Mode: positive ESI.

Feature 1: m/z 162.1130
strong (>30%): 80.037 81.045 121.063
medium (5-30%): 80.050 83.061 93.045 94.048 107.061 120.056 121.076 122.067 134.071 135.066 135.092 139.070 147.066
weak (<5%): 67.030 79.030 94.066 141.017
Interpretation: The ion is C7H16NO3+. A better scan would help confirm this. Much of the strong signal is not assigned to this ion. tR 617 s.

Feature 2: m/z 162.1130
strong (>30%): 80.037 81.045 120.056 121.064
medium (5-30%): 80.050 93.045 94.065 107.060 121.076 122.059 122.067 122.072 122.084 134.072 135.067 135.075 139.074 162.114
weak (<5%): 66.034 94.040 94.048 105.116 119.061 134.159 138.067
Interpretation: The ion is C7H16NO3+. A better scan would help confirm this. Much of the strong signal is not assigned to this ion. tR 618 s.

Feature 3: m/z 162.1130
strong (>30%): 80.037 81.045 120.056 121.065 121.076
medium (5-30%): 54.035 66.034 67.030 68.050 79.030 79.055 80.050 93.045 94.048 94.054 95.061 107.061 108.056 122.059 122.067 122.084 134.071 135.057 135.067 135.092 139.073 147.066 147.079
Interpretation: The ion is C7H16NO3+. A better scan would help confirm this. Much of the strong signal is not assigned to this ion. tR 618 s.

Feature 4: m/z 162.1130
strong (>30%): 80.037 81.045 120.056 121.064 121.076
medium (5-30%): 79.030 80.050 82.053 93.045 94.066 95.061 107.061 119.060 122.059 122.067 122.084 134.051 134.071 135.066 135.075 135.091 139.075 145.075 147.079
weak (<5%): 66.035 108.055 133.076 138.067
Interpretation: The ion is C7H16NO3+. A better scan would help confirm this. Much of the strong signal is not assigned to this ion. tR 619 s.

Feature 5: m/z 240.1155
strong (>30%): 57.071 [C4H9+] 58.066 [C3H8N+] 85.102 [C6H13+] 95.086 [C7H11+] 114.092 [C6H12NO+] 181.198 199.097
Interpretation: [M+H]+ of C13H18ClNO; best candidate, uncertain: Monalide, CCCC(C)(C)C(=O)Nc1ccc(Cl)cc1. tR 619 s.
Candidates for C13H18ClNO [M+H]+, with the chance of each: Monalide, CCCC(C)(C)C(=O)Nc1ccc(Cl)cc1: 57% | something else: 43%

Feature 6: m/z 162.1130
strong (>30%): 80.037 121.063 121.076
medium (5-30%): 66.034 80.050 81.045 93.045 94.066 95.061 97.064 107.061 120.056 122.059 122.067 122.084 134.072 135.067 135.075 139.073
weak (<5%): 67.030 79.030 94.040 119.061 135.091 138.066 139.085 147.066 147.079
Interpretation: The ion is C7H16NO3+. A better scan would help confirm this. Much of the strong signal is not assigned to this ion. tR 620 s.

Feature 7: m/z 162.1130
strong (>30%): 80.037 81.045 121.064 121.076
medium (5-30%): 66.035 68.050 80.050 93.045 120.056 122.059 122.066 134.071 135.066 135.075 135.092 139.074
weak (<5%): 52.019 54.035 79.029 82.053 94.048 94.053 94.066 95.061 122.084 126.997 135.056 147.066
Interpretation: The ion is C7H16NO3+. A better scan would help confirm this. Much of the strong signal is not assigned to this ion. tR 620 s.

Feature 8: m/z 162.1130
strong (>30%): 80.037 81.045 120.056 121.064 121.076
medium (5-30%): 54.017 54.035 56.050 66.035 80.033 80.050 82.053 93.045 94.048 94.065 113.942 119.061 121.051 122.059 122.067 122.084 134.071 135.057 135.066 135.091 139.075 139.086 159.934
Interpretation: The ion is C7H16NO3+. A better scan would help confirm this. Much of the strong signal is not assigned to this ion. tR 621 s.

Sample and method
Source given for the study: chemicals
Instrument: Q Exactive Plus
Setting: Bench surface
Dose: 50 uM
Material: carnitine
Time: 10080 min
Study: Swabbing Project Massive Documents data
Repository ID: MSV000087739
